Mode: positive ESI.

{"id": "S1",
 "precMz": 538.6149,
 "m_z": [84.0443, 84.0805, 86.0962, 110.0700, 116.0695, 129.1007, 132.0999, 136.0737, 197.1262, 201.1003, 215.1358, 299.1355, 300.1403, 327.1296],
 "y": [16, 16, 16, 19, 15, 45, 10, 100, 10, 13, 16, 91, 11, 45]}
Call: Fragments with one fitting formula: 86.0962 C5H12N+, 84.0805 C5H10N+, 84.0443 C4H6NO+. Commonly read as 86.0962 (leucine or isoleucine immonium), 84.0805 (lysine or pipecolate immonium), 84.0443 (glutamate or glutamine fragment), though other structures fit. No formula scored well. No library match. Observed at 185 s.

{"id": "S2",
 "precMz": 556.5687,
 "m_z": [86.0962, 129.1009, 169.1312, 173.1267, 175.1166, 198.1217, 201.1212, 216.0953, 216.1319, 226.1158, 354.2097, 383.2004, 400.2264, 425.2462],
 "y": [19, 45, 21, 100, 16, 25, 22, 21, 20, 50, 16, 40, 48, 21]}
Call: Fragments with one fitting formula: 86.0962 C5H12N+. Commonly read as 86.0962 (leucine or isoleucine immonium), though other structures fit. No formula scored well. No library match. Observed at 188 s.

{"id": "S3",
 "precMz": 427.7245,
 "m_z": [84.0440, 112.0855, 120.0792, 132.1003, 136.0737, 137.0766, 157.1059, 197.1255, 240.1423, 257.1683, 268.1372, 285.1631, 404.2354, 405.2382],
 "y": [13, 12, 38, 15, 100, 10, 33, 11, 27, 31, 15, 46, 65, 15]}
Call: Fragments with one fitting formula: 84.0440 C4H6NO+. No formula scored well. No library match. Observed at 194 s.

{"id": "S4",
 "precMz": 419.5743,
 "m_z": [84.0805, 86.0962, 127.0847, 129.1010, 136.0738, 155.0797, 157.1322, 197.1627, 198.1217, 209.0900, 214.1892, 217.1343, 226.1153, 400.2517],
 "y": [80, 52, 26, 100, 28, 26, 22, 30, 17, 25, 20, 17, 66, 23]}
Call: Fragments with one fitting formula: 86.0962 C5H12N+, 84.0805 C5H10N+. Commonly read as 86.0962 (leucine or isoleucine immonium), 84.0805 (lysine or pipecolate immonium), though other structures fit. No formula scored well. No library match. Observed at 185 s.

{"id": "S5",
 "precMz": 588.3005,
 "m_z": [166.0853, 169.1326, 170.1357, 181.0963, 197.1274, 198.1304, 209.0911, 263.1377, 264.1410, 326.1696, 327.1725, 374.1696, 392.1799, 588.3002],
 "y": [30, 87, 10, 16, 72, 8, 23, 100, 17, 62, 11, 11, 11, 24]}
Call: [M+H]+ of C29H41N5O8; probably CC(C)C(NC(=O)C1CCCN1)C(=O)NC(CCC(=O)O)C(=O)N1CCCC1C(=O)NC(Cc1ccccc1)C(=O)O or a near isomer. Estimated probability 0.80. Observed at 196 s.
Possible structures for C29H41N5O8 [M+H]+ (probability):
  CC(C)C(NC(=O)C1CCCN1)C(=O)NC(CCC(=O)O)C(=O)N1CCCC1C(=O)NC(Cc1ccccc1)C(=O)O, p=80%
  other, p=20%
Assigned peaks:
  166.0853 C9H12NO2+
  169.1326 C9H17N2O+
  181.0963 C9H13N2O2+
  209.0911 C10H13N2O3+
  263.1377 C12H17N5O2+•
  326.1696 C15H24N3O5+
  374.1696 C19H24N3O5+
  392.1799 C19H26N3O6+
  588.3002 C29H42N5O8+ (precursor)

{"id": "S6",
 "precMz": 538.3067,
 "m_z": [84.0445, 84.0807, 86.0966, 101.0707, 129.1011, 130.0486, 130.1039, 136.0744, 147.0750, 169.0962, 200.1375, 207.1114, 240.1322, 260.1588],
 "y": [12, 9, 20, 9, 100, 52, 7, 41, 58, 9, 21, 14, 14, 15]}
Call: Fragments with one fitting formula: 101.0707 C4H9N2O+, 86.0966 C5H12N+, 84.0807 C5H10N+, 84.0445 C4H6NO+. Commonly read as 86.0966 (leucine or isoleucine immonium), though other structures fit. No formula scored well. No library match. Observed at 189 s.

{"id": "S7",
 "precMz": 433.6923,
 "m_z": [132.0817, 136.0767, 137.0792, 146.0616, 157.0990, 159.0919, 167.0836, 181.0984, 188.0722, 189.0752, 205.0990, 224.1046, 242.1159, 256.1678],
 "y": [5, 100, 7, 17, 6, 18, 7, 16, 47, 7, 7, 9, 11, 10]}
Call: Fragments with one fitting formula: 159.0919 C10H11N2+. Commonly read as 159.0919 (tryptophan immonium), though other structures fit. No formula scored well. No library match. Observed at 198 s.

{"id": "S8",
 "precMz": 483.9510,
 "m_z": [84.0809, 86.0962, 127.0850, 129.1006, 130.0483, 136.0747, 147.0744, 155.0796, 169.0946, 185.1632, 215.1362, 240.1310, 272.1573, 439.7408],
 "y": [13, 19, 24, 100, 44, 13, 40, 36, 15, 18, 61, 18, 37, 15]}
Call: Fragments with one fitting formula: 86.0962 C5H12N+, 84.0809 C5H10N+. Commonly read as 86.0962 (leucine or isoleucine immonium), though other structures fit. No formula scored well. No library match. Observed at 184 s.

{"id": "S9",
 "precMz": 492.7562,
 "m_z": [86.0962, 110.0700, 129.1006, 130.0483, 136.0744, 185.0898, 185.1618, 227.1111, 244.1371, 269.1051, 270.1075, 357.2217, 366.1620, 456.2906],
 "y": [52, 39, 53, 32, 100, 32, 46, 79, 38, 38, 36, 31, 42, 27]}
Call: Fragments with one fitting formula: 86.0962 C5H12N+. Commonly read as 86.0962 (leucine or isoleucine immonium), though other structures fit. No formula scored well. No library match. Observed at 177 s.

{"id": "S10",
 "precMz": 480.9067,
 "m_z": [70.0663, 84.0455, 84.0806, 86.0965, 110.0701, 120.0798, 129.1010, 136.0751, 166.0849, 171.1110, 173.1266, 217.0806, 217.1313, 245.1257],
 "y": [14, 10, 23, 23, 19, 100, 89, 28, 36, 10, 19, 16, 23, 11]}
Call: Fragments with one fitting formula: 86.0965 C5H12N+, 84.0806 C5H10N+. Commonly read as 86.0965 (leucine or isoleucine immonium), 84.0806 (lysine or pipecolate immonium), though other structures fit. No formula scored well. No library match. Observed at 193 s.

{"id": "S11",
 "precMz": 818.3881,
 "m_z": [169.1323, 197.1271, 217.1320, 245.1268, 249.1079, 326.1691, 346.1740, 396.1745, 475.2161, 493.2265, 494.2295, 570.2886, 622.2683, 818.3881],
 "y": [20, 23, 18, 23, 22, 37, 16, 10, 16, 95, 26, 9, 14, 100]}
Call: Likely formula C38H55N7O13 ([M+H]+, ion C38H56N7O13+). Estimated probability 0.87. Observed at 191 s.
Possible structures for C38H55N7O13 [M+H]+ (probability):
  CC(C)C(NC(=O)C1CCCN1)C(=O)NC(CCC(=O)O)C(=O)N1CCCC1C(=O)NC(Cc1ccccc1)C(=O)NC(C(=O)NC(CCC(=O)O)C(=O)O)C(C)O (in silico), p=19%
  other, p=81%
Assigned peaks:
  197.1271 C8H15N5O+•
  217.1320 C11H15N5+•
  249.1079 C9H17N2O6+
  396.1745 C30H22N+
  622.2683 C23H40N7O13+
  818.3881 C38H56N7O13+ (precursor)

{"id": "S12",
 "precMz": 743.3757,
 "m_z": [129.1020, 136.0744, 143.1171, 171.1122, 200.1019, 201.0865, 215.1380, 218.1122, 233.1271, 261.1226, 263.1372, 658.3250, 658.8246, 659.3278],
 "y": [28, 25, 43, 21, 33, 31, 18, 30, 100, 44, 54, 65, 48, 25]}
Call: No formula scored well. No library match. Observed at 196 s.

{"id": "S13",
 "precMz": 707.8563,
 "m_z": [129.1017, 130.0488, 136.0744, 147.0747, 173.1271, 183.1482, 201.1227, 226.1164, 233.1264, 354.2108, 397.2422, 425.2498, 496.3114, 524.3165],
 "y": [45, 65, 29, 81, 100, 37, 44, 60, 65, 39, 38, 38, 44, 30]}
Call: No formula scored well. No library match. Observed at 192 s.

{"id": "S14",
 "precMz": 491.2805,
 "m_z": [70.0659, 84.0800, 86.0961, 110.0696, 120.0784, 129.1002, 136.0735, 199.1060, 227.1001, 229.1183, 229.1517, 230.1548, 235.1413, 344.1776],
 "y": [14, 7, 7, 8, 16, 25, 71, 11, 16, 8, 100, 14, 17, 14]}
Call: Fragments with one fitting formula: 86.0961 C5H12N+, 84.0800 C5H10N+. No formula scored well. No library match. Observed at 195 s.

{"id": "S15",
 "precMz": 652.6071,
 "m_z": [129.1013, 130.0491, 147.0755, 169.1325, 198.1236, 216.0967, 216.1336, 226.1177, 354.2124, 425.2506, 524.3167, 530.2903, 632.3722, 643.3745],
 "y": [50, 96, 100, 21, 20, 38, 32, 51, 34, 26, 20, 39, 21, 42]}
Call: Fragments with one fitting formula: 130.0491 C5H8NO3+. No formula scored well. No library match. Observed at 195 s.

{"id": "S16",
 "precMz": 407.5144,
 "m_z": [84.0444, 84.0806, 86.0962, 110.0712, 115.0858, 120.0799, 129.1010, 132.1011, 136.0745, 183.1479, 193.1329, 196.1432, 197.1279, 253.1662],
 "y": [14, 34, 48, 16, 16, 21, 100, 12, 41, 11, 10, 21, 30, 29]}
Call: Fragments with one fitting formula: 115.0858 C5H11N2O+, 110.0712 C5H8N3+, 86.0962 C5H12N+, 84.0806 C5H10N+, 84.0444 C4H6NO+. Commonly read as 110.0712 (histidine immonium), 86.0962 (leucine or isoleucine immonium), 84.0806 (lysine or pipecolate immonium), though other structures fit. No formula scored well. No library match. Observed at 193 s.

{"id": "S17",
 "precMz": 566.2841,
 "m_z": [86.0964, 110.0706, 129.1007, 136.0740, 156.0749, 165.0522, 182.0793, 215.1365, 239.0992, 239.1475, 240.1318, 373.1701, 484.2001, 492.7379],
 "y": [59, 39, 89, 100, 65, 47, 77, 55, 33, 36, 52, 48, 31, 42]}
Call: Fragments with one fitting formula: 110.0706 C5H8N3+, 86.0964 C5H12N+. Commonly read as 110.0706 (histidine immonium), 86.0964 (leucine or isoleucine immonium), though other structures fit. No formula scored well. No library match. Observed at 186 s.

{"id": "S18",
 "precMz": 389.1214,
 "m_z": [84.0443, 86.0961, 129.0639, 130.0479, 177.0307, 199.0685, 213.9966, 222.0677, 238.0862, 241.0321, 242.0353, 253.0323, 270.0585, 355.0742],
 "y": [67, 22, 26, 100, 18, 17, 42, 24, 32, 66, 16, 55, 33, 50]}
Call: Fragments with one fitting formula: 86.0961 C5H12N+, 84.0443 C4H6NO+. Commonly read as 86.0961 (leucine or isoleucine immonium), 84.0443 (glutamate or glutamine fragment), though other structures fit. No formula scored well. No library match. Observed at 181 s.

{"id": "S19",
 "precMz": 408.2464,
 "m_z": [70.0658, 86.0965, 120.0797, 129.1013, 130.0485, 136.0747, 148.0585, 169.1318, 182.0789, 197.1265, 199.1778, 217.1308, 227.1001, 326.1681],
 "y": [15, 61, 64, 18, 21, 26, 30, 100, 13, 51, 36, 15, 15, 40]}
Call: Fragments with one fitting formula: 86.0965 C5H12N+, 70.0658 C4H8N+. Commonly read as 86.0965 (leucine or isoleucine immonium), 70.0658 (proline immonium), though other structures fit. No formula scored well. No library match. Observed at 190 s.

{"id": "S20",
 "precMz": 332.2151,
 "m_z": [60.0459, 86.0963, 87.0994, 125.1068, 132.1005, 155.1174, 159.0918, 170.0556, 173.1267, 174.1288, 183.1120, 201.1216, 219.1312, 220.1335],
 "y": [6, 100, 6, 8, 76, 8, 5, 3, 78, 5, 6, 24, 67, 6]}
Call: Fragments with one fitting formula: 125.1068 C7H13N2+, 86.0963 C5H12N+. Commonly read as 86.0963 (leucine or isoleucine immonium), though other structures fit. No formula scored well. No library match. Observed at 188 s.

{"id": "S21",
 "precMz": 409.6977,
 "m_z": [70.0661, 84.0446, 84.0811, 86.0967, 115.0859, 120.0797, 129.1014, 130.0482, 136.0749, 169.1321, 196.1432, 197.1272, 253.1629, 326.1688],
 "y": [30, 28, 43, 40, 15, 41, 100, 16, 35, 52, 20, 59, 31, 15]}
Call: Fragments with one fitting formula: 115.0859 C5H11N2O+, 86.0967 C5H12N+, 84.0811 C5H10N+, 84.0446 C4H6NO+. Commonly read as 86.0967 (leucine or isoleucine immonium), 84.0811 (lysine or pipecolate immonium), 84.0446 (glutamate or glutamine fragment), though other structures fit. No formula scored well. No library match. Observed at 191 s.

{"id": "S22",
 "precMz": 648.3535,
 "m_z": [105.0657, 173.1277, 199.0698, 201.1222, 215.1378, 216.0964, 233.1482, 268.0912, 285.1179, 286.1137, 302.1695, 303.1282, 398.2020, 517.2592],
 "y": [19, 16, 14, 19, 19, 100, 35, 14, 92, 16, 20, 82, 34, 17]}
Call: Likely formula C27H49N7O11 ([M+H]+, ion C27H50N7O11+). Estimated probability 0.88. Observed at 192 s.
Assigned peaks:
  105.0657 C3H9N2O2+
  173.1277 C8H17N2O2+
  199.0698 C6H9N5O3+•
  216.0964 C6H12N6O3+•
  268.0912 C9H12N6O4+•
  302.1695 C11H22N6O4+•
  303.1282 C10H23O10+
  517.2592 C21H37N6O9+

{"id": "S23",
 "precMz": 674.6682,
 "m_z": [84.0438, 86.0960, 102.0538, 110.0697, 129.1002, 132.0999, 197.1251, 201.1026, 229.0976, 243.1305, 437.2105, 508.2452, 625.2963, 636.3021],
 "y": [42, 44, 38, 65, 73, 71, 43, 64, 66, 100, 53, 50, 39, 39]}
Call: Fragments with one fitting formula: 86.0960 C5H12N+, 84.0438 C4H6NO+. Commonly read as 86.0960 (leucine or isoleucine immonium), 84.0438 (glutamate or glutamine fragment), though other structures fit. No formula scored well. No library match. Observed at 195 s.

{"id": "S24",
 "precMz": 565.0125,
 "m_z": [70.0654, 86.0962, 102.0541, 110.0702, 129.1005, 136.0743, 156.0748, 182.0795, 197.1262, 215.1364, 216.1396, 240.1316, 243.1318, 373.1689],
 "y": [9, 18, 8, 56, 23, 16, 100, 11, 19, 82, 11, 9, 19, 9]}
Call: Fragments with one fitting formula: 86.0962 C5H12N+, 70.0654 C4H8N+. Commonly read as 86.0962 (leucine or isoleucine immonium), though other structures fit. No formula scored well. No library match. Observed at 185 s.

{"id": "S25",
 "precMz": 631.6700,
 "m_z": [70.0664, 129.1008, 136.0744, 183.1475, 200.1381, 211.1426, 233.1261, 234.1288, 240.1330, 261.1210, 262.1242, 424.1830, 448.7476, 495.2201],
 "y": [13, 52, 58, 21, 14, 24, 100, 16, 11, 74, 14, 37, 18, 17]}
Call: No formula scored well. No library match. Observed at 189 s.

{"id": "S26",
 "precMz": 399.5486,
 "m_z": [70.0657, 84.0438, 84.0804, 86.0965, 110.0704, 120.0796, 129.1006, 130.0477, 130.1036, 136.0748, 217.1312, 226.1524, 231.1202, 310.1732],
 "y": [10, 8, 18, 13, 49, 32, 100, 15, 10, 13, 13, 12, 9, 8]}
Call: Fragments with one fitting formula: 86.0965 C5H12N+, 84.0804 C5H10N+, 84.0438 C4H6NO+, 70.0657 C4H8N+. Commonly read as 84.0804 (lysine or pipecolate immonium), though other structures fit. No formula scored well. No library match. Observed at 175 s.

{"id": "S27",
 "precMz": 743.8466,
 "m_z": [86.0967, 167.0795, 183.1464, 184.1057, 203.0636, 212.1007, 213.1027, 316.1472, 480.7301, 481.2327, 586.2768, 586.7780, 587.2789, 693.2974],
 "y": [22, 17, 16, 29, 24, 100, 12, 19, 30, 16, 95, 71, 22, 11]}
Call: Fragments with one fitting formula: 86.0967 C5H12N+. Commonly read as 86.0967 (leucine or isoleucine immonium), though other structures fit. No formula scored well. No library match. Observed at 181 s.

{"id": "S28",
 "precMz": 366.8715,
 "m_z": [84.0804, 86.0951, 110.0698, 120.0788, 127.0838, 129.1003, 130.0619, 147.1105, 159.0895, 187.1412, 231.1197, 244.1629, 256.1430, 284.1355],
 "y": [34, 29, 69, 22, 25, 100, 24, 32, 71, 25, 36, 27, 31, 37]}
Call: Fragments with one fitting formula: 84.0804 C5H10N+. Commonly read as 84.0804 (lysine or pipecolate immonium), though other structures fit. No formula scored well. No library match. Observed at 179 s.

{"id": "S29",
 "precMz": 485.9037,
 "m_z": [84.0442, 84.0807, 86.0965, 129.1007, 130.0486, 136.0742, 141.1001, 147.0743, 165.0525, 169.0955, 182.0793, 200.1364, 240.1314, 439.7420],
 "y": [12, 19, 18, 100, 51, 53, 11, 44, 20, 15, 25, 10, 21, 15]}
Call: Fragments with one fitting formula: 86.0965 C5H12N+, 84.0807 C5H10N+, 84.0442 C4H6NO+. Commonly read as 86.0965 (leucine or isoleucine immonium), 84.0807 (lysine or pipecolate immonium), though other structures fit. No formula scored well. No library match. Observed at 183 s.

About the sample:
Source: Mus musculus
Instrument: impact
Preparation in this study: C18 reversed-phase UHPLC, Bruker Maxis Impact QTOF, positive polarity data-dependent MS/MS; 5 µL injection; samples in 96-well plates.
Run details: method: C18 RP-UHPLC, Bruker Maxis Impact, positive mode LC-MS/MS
Tags: GNPS, Metabolomics, mus musculus
Repository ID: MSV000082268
